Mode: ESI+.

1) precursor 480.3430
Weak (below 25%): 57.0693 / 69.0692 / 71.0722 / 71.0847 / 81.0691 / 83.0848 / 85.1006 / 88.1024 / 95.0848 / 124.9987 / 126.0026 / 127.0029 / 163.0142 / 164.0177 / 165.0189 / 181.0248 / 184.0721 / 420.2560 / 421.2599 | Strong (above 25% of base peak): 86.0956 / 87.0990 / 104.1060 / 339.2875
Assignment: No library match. No confident formula. By mass alone: 104.1060 C5H14NO+, 95.0848 C7H11+, 86.0956 C5H12N+, 83.0848 C6H11+, 71.0847 C5H11+, 69.0692 C5H9+, 57.0693 C4H9+. It comes off at 13.2 min.

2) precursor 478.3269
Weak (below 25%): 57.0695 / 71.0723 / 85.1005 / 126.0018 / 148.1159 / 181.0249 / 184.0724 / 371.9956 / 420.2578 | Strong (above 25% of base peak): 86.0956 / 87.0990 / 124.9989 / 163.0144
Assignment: A weak lead: LPC 16:0, C24H50NO7P, [M+H-H2O]+. Estimated probability 0.54. It comes off at 12.8 min.

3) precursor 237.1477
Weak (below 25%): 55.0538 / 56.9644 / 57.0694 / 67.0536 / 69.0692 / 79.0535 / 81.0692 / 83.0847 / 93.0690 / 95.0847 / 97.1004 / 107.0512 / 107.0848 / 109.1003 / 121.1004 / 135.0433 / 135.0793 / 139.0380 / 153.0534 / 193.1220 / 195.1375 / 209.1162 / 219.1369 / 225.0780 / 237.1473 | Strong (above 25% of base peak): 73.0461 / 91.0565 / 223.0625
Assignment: Ion C14H21O3+, likely [M+H]+ of C14H20O3; structure open. It comes off at 12.9 min.

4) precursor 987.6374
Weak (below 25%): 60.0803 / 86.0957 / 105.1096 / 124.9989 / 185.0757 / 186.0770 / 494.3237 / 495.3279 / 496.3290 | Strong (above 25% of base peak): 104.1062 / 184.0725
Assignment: Peaks explained: 184.0725 C5H15NO4P+, 104.1062 C5H14NO+. Best ion formula, uncertain: C48H97N2O14P2+. Estimated probability 0.88. It comes off at 13.0 min.

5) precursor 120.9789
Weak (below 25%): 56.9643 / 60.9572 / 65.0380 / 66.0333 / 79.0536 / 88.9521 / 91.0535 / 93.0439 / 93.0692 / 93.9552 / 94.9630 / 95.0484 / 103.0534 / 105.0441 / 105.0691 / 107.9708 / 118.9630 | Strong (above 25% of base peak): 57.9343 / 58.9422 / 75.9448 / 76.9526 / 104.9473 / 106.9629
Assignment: Reads as inorganic or metal-containing ion. Estimated probability 0.80. It comes off at 12.9 min.

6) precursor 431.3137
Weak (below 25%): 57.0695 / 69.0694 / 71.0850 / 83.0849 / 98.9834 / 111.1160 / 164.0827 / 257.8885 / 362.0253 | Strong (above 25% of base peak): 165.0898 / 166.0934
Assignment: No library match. No confident formula. By mass alone: 111.1160 C8H15+, 83.0849 C6H11+, 71.0850 C5H11+, 69.0694 C5H9+, 57.0695 C4H9+. It comes off at 13.0 min.

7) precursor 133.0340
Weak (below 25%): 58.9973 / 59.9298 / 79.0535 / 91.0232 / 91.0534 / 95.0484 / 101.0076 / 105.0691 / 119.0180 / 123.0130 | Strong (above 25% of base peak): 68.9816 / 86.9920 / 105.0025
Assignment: Reads as magnesium adduct ion (MgC3H9O4+). Estimated probability 0.97. It comes off at 12.9 min.

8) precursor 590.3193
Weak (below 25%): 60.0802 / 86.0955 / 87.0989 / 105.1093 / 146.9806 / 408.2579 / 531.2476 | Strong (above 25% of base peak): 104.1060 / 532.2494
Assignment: A weak lead: LPC 22:6, C30H50NO7P, [M+Na]+. Estimated probability 0.68. It comes off at 13.0 min.

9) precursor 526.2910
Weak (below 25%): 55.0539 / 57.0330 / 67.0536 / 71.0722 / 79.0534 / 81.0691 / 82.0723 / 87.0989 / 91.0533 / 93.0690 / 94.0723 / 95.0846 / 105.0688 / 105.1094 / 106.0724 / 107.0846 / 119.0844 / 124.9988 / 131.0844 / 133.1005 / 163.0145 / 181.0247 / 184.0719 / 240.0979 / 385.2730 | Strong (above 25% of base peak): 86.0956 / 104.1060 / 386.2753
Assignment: Ion C27H45NO7P+, likely [M+H]+ of C27H44NO7P; structure open. A better scan would help confirm this. Estimated probability 0.73. It comes off at 13.0 min.

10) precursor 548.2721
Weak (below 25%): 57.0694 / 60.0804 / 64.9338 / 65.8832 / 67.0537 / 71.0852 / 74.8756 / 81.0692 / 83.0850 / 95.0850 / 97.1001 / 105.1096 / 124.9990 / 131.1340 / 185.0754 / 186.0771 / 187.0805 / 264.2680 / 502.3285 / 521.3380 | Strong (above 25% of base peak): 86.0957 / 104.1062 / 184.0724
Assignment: A weak lead: LPE 22:6, C27H44NO7P, [M+Na]+. A better scan would help confirm this. Estimated probability 0.54. It comes off at 13.0 min.

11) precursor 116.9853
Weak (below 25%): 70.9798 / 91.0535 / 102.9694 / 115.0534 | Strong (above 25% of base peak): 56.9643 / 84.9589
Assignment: Reads as inorganic or metal-containing ion. Estimated probability 0.80. It comes off at 13.2 min.

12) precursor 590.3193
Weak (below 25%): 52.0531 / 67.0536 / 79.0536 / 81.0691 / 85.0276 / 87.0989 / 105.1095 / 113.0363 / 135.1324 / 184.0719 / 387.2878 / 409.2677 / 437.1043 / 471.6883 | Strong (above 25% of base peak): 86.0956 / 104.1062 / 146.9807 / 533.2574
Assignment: Fragment formulas: 387.2878 C25H39O3+, 146.9807 C2H5NaO4P+, 104.1062 C5H14NO+, 86.0956 C5H12N+. A weak lead: LPC 22:6, C30H50NO7P, [M+Na]+. Estimated probability 0.59. It comes off at 13.0 min.

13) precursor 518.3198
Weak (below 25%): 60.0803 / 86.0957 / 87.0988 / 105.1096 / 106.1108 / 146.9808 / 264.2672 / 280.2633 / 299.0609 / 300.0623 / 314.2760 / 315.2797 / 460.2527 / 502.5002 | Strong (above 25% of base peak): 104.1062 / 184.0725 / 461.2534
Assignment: Likely the lipid LPC 16:0 (C24H50NO7P, [M+Na]+). Estimated probability 0.85. It comes off at 13.2 min.

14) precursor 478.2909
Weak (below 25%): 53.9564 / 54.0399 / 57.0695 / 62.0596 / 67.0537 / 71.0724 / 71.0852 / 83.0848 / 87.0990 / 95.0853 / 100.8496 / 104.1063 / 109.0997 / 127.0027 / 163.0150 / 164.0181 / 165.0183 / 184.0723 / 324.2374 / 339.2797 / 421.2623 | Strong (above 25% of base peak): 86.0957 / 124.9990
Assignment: Fragments: 124.9990 C2H6O4P+, 86.0957 C5H12N+. Best ion formula, uncertain: C23H45NO7P+. Estimated probability 0.74. It comes off at 13.1 min.

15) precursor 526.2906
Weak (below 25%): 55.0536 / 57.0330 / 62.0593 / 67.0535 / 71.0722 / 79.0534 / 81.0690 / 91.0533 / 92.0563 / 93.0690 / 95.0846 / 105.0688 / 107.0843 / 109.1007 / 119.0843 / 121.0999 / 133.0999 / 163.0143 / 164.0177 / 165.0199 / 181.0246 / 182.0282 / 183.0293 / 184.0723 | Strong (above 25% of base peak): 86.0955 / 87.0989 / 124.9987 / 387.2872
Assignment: Ion C27H45NO7P+, likely [M+H]+ of C27H44NO7P; structure open. A better scan would help confirm this. Estimated probability 0.71. It comes off at 13.0 min.

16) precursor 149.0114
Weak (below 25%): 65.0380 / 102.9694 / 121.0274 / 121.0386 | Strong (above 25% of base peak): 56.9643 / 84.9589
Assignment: Reads as calcium adduct ion (CaC3H9O4+). A better scan would help confirm this. Estimated probability 0.94. It comes off at 13.2 min.

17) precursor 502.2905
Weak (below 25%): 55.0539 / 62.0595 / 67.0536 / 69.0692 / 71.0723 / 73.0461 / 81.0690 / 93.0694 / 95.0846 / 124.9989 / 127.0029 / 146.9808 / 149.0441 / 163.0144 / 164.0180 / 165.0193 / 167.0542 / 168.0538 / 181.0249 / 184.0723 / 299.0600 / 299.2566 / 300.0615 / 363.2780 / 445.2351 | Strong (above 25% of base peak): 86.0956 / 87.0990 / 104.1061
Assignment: A weak lead: LPC 15:1, C23H46NO7P, [M+Na]+. This ion alone may not settle the call. Estimated probability 0.52. It comes off at 13.1 min.

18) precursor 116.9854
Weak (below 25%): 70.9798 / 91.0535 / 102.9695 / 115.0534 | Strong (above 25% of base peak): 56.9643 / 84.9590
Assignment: Reads as inorganic or metal-containing ion. Estimated probability 0.80. It comes off at 13.0 min.

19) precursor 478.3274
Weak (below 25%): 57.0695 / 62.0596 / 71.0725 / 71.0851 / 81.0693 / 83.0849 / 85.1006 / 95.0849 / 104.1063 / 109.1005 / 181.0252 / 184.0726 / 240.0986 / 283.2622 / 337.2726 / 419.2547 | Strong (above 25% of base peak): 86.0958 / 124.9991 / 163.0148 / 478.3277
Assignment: Peaks explained: 163.0148 C5H8O4P+, 124.9991 C2H6O4P+, 86.0958 C5H12N+. Likely the lipid LPC 16:0 (C24H50NO7P, [M+H-H2O]+). Estimated probability 0.80. It comes off at 13.1 min.

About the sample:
Organism or sample type: Homo sapiens
Instrument: Orbitrap Fusion Lumos
Sample: material: plasma (NIST RM 8231 suite); method: C18 HSS T3, positive mode; group: suite 1 material B; extract: cold ethanol protein precipitation
Project: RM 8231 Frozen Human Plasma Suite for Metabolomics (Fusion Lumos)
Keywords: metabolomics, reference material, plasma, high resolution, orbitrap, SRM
